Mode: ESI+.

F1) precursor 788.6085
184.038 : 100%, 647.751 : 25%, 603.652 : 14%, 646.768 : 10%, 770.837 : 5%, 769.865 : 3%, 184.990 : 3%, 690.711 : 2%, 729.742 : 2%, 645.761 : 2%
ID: Ion formula probably C44H87NO8P+. A better scan would help confirm this. Eluted at 63.8 min.

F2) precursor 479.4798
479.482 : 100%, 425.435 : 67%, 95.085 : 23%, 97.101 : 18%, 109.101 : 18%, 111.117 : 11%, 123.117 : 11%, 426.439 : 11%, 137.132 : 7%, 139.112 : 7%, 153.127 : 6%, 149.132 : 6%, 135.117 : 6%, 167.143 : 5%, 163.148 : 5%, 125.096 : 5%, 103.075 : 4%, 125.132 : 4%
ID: Ion formula probably C32H63O2+. Eluted at 63.8 min.
Peak assignments: 479.482 C32H63O2+ precursor | 425.435 C28H57O2+ (loss of C4H6) | 167.143 C11H19O+ | 163.148 C12H19+ | 153.127 C10H17O+ | 149.132 C11H17+ | 139.112 C9H15O+ | 137.132 C10H17+ | 135.117 C10H15+ | 125.132 C9H17+ | 125.096 C8H13O+ | 123.117 C9H15+ | 111.117 C8H15+ | 109.101 C8H13+ | 103.075 C5H11O2+ | 97.101 C7H13+ | 95.085 C7H11+

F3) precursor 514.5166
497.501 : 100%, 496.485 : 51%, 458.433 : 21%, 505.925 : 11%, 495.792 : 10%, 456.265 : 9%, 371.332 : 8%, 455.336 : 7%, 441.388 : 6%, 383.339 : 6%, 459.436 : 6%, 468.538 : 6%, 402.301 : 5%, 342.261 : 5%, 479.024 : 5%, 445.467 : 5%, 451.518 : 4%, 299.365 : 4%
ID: Ion formula probably C32H68NO3+. A better scan would help confirm this. Eluted at 63.9 min.

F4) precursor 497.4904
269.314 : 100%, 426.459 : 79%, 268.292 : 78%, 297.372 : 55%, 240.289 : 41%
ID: Ion formula probably C32H65O3+. A better scan would help confirm this. Eluted at 63.9 min.

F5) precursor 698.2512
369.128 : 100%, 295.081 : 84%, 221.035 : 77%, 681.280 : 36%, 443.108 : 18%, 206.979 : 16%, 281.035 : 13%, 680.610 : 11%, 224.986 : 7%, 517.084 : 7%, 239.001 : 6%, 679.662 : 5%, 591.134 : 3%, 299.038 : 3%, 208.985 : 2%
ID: Reads as siloxane background ion. A better scan would help confirm this. Eluted at 63.9 min.

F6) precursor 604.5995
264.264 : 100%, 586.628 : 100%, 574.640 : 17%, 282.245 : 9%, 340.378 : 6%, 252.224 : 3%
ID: Ion formula C40H78NO2+; adduct and structure open. A better scan would help confirm this. Much of the strong signal is not assigned to this ion. Eluted at 63.9 min.

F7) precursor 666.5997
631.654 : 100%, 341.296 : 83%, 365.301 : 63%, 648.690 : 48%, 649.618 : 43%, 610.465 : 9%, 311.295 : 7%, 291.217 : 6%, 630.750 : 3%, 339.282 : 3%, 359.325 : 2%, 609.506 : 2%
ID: Ion formula probably C41H80NO5+. Much of the strong signal is not assigned to this ion. Eluted at 64.0 min.

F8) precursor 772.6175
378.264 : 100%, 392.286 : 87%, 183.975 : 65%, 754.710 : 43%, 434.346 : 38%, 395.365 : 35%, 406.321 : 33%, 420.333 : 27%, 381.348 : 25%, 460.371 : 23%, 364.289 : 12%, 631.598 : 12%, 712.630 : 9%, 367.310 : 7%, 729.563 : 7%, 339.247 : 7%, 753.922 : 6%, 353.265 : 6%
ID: Ion formula probably C44H87NO7P+. Eluted at 64.0 min.

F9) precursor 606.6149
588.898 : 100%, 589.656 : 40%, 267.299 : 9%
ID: Ion formula C40H80NO2+; adduct and structure open. A better scan would help confirm this. Much of the strong signal is not assigned to this ion. Eluted at 64.1 min.

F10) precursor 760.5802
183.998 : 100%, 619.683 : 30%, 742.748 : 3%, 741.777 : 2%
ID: Ion formula probably C42H83NO8P+. A better scan would help confirm this. Much of the strong signal is not assigned to this ion. Eluted at 64.2 min.

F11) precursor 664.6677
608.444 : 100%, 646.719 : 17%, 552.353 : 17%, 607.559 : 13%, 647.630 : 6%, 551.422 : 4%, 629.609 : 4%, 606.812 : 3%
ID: Reads as inorganic or metal-containing ion. A better scan would help confirm this. Eluted at 64.2 min.

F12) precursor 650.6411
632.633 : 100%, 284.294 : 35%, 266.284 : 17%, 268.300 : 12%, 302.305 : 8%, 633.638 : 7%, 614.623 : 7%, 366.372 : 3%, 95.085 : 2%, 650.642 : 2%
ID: Tentatively the lipid Cer 42:1;O2 (C42H83NO3, [M+H]+). Eluted at 64.4 min.
Peak assignments: 650.642 C42H84NO3+ precursor | 632.633 C42H82NO2+ (loss of H2O) | 614.623 C42H80NO+ (loss of 2 H2O) | 302.305 C18H40NO2+ | 284.294 C18H38NO+ | 268.300 C18H38N+ | 266.284 C18H36N+

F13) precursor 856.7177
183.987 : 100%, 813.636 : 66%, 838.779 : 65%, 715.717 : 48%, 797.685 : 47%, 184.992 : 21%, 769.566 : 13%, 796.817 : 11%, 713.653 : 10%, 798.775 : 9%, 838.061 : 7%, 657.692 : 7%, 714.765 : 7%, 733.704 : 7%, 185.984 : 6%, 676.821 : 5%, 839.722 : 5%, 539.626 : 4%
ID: Tentatively the lipid HexCer 44:1;O3 (C50H97NO9, [M+H]+). A better scan would help confirm this. Eluted at 64.4 min.
Peak assignments: 797.685 C48H93O8+ (loss of C2H5NO) | 733.704 C48H93O4+ | 657.692 C46H89O+

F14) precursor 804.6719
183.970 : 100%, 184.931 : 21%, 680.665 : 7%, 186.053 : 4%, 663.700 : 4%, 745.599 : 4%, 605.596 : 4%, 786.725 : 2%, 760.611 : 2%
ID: Ion formula probably C46H93NO7P+. The selected precursor is its M+2 isotope peak. Eluted at 64.6 min.

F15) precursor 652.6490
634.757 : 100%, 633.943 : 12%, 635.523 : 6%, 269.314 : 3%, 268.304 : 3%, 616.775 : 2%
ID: Reads as inorganic or metal-containing ion. Eluted at 64.6 min.

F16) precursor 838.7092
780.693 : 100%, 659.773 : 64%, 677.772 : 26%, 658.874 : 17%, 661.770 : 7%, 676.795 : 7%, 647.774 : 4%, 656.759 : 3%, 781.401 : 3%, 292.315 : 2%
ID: Ion formula C50H96NO8+; adduct and structure open. A better scan would help confirm this. Much of the strong signal is not assigned to this ion. Eluted at 64.6 min.

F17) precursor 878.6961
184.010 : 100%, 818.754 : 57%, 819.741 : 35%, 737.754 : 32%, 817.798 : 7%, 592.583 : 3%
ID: Ion formula probably C52H97NO7P+. A better scan would help confirm this. Eluted at 64.8 min.

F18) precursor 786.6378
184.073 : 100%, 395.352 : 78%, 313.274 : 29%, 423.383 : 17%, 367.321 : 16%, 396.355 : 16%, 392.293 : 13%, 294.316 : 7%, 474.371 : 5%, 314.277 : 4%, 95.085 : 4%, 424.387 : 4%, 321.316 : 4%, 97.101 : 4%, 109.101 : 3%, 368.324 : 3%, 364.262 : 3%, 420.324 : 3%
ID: Tentatively the lipid PE O-40:2 (C45H88NO7P, [M+H]+). Eluted at 64.8 min.
Peak assignments: 474.371 C26H53NO4P+ | 423.383 C27H51O3+ | 395.352 C25H47O3+ | 367.321 C23H43O3+ | 313.274 C19H37O3+ | 294.316 C20H40N+ | 184.073 C5H15NO4P+ | 95.085 C7H11+

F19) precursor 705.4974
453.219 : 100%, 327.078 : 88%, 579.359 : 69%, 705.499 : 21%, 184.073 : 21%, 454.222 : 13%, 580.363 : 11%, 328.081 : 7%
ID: Ion formula probably C45H70O4P+. Eluted at 64.8 min.
Chance of each structure for C45H69O4P [M+H]+: tris(2-nonylphenyl) phosphate, CCCCCCCCCc1ccccc1OP(=O)(Oc1ccccc1CCCCCCCCC)Oc1ccccc1CCCCCCCCC: 0.09 | tris[2-(7-methyloctyl)phenyl] phosphate, CC(C)CCCCCCc1ccccc1OP(=O)(Oc1ccccc1CCCCCCC(C)C)Oc1ccccc1CCCCCCC(C)C: 0.07 | tris(4-nonylphenyl) phosphate, CCCCCCCCCc1ccc(OP(=O)(Oc2ccc(CCCCCCCCC)cc2)Oc2ccc(CCCCCCCCC)cc2)cc1: 0.07 | CCCCCCC(C)(C)c1ccc(OP(=O)(Oc2ccc(C(C)(C)CCCCCC)cc2)Oc2ccc(C(C)(C)CCCCCC)cc2)cc1 (in silico): 0.04 | something else: 0.73
Peak assignments: 705.499 C45H70O4P+ precursor | 579.359 C36H52O4P+ | 453.219 C27H34O4P+ | 327.078 C18H16O4P+

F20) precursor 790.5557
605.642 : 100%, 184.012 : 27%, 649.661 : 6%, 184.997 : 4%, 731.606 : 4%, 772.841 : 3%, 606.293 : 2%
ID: Ion formula C42H81NO10P+; adduct and structure open. A better scan would help confirm this. Much of the strong signal is not assigned to this ion. Eluted at 64.8 min.

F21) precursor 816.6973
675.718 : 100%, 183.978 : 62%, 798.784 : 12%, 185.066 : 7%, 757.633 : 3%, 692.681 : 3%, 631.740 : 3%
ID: Ion formula probably C47H96N2O6P+. The selected precursor is its M+1 isotope peak. Eluted at 64.9 min.

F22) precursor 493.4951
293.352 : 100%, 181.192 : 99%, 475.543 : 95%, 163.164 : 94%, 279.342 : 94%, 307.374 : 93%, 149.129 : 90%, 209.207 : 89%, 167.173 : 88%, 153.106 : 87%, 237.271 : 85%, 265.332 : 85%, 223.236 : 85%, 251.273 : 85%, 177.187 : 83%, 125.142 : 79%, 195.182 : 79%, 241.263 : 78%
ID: Ion formula probably C33H65O2+. A better scan would help confirm this. Eluted at 64.9 min.

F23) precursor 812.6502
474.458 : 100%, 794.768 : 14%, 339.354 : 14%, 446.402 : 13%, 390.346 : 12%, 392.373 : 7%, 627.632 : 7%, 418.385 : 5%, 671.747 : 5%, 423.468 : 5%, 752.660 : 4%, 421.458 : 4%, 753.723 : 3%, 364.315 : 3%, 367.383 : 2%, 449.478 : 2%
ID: Ion formula C47H91NO7P+; adduct and structure open. A better scan would help confirm this. Eluted at 64.9 min.

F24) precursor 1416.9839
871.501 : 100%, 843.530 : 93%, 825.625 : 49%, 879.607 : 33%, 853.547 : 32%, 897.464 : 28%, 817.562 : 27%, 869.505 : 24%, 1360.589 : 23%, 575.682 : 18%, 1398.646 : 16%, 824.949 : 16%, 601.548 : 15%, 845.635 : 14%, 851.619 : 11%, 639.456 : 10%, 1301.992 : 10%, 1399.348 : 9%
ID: Ion formula probably C77H144NO17P2+. Much of the strong signal is not assigned to this ion. Eluted at 65.0 min.

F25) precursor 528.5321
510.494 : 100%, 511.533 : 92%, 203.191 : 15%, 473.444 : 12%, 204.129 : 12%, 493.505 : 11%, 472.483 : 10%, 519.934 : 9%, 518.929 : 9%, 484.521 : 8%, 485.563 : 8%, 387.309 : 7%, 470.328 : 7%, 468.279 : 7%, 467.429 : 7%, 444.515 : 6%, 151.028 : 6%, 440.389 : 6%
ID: Ion formula probably C33H70NO3+. Eluted at 65.0 min.

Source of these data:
Sample origin: Homo sapiens
MS platform: LTQ Orbitrap Velos
Material: Calu-3 2B4 cells
Treatment: icMERS-CoV infection
Method: lipidomics, positive mode
Time: 12 hours
Title: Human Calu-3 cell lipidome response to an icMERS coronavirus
